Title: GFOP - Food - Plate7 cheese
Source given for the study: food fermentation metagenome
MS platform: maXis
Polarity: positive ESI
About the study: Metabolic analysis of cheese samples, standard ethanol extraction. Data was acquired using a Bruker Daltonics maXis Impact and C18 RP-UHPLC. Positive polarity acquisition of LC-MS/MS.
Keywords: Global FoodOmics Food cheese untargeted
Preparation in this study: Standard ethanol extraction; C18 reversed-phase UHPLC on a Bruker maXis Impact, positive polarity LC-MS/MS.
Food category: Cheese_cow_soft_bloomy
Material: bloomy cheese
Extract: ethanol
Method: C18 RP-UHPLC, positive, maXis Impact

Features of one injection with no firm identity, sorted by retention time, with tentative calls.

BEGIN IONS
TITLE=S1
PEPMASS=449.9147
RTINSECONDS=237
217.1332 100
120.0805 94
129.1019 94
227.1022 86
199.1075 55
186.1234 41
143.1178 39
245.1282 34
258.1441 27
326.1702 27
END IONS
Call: Small ions: 120.0805 C8H10N+. Often a marker: 120.0805 (phenylalanine immonium); isomers are possible.

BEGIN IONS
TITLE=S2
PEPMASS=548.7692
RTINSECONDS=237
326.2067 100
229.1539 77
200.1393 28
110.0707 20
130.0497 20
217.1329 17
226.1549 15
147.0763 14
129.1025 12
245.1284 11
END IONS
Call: Small ions: 147.0763 C5H11N2O3+, 130.0497 C5H8NO3+, 129.1025 C6H13N2O+, 110.0707 C5H8N3+. Often a marker: 110.0707 (histidine immonium); isomers are possible.

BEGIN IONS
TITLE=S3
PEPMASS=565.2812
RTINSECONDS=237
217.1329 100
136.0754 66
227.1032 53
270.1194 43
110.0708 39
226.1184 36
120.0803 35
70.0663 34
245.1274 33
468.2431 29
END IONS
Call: Small ions: 120.0803 C8H10N+, 110.0708 C5H8N3+. Often a marker: 120.0803 (phenylalanine immonium), 110.0708 (histidine immonium); isomers are possible.

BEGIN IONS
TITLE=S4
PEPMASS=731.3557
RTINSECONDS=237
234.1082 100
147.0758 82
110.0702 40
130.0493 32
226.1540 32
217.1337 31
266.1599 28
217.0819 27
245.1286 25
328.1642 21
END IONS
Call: Small ions: 147.0758 C5H11N2O3+, 130.0493 C5H8NO3+.

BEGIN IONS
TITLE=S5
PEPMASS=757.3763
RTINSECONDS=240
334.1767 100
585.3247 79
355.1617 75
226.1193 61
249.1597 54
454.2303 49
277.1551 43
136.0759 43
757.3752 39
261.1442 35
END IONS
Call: [M+H]+ of C37H52N6O11; a weak lead is CC(C)CC(NC(=O)C(N)Cc1ccc(O)cc1)C(=O)NCC(=O)NC(Cc1ccc(O)cc1)C(=O)NC(CC(C)C)C(=O)NC(CCC(=O)O)C(=O)O or something close to it. This scan alone may not settle the call.
Peak formulas, by exact mass: 757.3752 precursor; 355.1617 C15H23N4O6+; 334.1767 C17H24N3O4+; 277.1551 C15H21N2O3+; 249.1597 C14H21N2O2+; 226.1193 C10H16N3O3+; 136.0759 C8H10NO+
Structure candidates for C37H52N6O11 [M+H]+, most likely first: CC(C)CC(NC(=O)C(N)Cc1ccc(O)cc1)C(=O)NCC(=O)NC(Cc1ccc(O)cc1)C(=O)NC(CC(C)C)C(=O)NC(CCC(=O)O)C(=O)O 0.57; not listed 0.43

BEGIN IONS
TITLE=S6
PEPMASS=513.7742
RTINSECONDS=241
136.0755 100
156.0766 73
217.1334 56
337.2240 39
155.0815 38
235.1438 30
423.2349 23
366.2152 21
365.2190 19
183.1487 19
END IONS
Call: Unassigned.

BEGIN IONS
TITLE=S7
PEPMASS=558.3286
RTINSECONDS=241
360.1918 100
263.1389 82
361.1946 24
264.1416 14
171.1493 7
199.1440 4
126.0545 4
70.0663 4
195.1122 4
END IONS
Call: [M+H]+ of C29H43N5O6; probably CC(C)C(N)C(=O)NC(C(=O)N1CCCC1C(=O)N1CCCC1C(=O)NC(Cc1ccccc1)C(=O)O)C(C)C or a near isomer.
Peak formulas, by exact mass: 360.1918 C19H26N3O4+; 263.1389 C14H19N2O3+; 199.1440 C10H19N2O2+; 195.1122 C10H15N2O2+; 171.1493 C9H19N2O+; 126.0545 C6H8NO2+
Structure candidates for C29H43N5O6 [M+H]+, most likely first: CC(C)C(N)C(=O)NC(C(=O)N1CCCC1C(=O)N1CCCC1C(=O)NC(Cc1ccccc1)C(=O)O)C(C)C 0.79; not listed 0.21

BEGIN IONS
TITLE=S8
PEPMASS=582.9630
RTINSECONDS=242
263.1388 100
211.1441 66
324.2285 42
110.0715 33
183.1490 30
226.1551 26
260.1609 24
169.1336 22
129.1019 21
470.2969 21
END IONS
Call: Small ions: 169.1336 C9H17N2O+.

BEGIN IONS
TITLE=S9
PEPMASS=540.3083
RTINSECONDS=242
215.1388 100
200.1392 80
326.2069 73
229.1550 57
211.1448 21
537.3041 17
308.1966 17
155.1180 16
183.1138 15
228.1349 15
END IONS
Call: Small ions: 155.1180 C8H15N2O+.

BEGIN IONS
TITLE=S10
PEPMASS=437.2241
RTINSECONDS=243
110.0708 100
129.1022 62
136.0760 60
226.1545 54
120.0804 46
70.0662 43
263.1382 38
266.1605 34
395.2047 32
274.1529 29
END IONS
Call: Small ions: 136.0760 C8H10NO+, 120.0804 C8H10N+, 110.0708 C5H8N3+. Often a marker: 136.0760 (tyrosine immonium), 120.0804 (phenylalanine immonium), 110.0708 (histidine immonium); isomers are possible.

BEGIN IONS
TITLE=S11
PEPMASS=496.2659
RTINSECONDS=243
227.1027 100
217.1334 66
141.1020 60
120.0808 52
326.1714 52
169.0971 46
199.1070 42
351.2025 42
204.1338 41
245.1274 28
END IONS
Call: Small ions: 120.0808 C8H10N+. Often a marker: 120.0808 (phenylalanine immonium); isomers are possible.

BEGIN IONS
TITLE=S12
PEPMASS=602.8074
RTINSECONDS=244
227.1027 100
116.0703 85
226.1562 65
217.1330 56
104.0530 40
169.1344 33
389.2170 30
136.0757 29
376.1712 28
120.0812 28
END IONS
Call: Small ions: 136.0757 C8H10NO+, 120.0812 C8H10N+, 116.0703 C5H10NO2+. Often a marker: 136.0757 (tyrosine immonium), 120.0812 (phenylalanine immonium); isomers are possible.

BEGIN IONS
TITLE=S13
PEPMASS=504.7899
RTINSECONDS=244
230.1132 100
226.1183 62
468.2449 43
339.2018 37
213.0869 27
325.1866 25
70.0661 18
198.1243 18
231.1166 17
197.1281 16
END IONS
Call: Unknown.

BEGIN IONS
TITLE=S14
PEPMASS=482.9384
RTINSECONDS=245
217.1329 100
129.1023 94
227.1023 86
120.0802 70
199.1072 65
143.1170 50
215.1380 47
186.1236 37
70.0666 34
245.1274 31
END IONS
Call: Small ions: 129.1023 C6H13N2O+, 120.0802 C8H10N+. Often a marker: 120.0802 (phenylalanine immonium); isomers are possible.

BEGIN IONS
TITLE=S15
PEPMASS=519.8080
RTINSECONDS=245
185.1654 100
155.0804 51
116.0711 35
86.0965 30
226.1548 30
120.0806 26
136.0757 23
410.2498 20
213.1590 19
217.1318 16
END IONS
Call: Small ions: 136.0757 C8H10NO+, 120.0806 C8H10N+, 116.0711 C5H10NO2+, 86.0965 C5H12N+. Often a marker: 136.0757 (tyrosine immonium), 120.0806 (phenylalanine immonium), 86.0965 (leucine or isoleucine immonium); isomers are possible.
